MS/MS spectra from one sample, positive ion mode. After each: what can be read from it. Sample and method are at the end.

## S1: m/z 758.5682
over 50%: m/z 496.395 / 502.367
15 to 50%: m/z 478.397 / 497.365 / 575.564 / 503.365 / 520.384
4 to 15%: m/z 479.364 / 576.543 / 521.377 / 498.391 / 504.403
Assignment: A weak lead: PC 34:2, C42H80NO8P, [M+H]+. This scan alone may not settle the call. (p = 0.56). tR 13.3 min.

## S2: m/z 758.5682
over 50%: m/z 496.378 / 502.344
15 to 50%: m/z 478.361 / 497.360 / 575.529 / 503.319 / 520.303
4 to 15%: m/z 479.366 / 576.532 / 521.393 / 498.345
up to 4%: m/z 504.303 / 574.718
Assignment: Best ion formula, uncertain: C42H81NO8P+. (p = 0.71). tR 13.3 min.

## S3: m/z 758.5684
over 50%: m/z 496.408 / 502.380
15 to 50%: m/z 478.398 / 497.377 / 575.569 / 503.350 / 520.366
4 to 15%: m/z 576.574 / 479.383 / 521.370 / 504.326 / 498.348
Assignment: Best ion formula, uncertain: C42H81NO8P+. This scan alone may not settle the call. (p = 0.76). tR 13.2 min.

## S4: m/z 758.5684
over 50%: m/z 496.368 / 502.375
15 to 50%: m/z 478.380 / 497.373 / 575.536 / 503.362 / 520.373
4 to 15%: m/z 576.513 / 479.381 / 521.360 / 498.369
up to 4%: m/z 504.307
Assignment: Best ion formula, uncertain: C42H81NO8P+. This scan alone may not settle the call. (p = 0.72). tR 13.2 min.

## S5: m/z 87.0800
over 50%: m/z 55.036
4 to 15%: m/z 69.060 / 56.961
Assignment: Best ion formula, uncertain: C5H11O+. This scan alone may not settle the call. Some main peaks are unassigned, so the spectrum may be mixed. tR 13.3 min.

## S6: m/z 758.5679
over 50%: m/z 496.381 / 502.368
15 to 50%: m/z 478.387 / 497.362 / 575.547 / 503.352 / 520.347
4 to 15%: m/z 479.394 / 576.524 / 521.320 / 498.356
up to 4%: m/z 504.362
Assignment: Best ion formula, uncertain: C42H81NO8P+. This scan alone may not settle the call. (p = 0.82). tR 13.2 min.

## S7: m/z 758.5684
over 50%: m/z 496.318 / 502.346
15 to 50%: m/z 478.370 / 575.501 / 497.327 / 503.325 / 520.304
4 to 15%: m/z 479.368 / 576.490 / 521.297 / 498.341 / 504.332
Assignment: Best ion formula, uncertain: C42H81NO8P+. This scan alone may not settle the call. (p = 0.76). tR 13.3 min.

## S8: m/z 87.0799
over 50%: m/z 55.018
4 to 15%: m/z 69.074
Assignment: Best ion formula, uncertain: C5H11O+. This scan alone may not settle the call. Some main peaks are unassigned, so the spectrum may be mixed. tR 13.2 min.

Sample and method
Organism or sample type: Homo sapiens
Instrument: LTQ Orbitrap Velos (Thermo Scientific)
Study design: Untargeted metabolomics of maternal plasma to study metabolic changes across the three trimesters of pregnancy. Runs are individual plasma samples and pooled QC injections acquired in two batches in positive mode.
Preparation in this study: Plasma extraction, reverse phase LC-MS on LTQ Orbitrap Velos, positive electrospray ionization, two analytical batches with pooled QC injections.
Sample: material: maternal plasma
Data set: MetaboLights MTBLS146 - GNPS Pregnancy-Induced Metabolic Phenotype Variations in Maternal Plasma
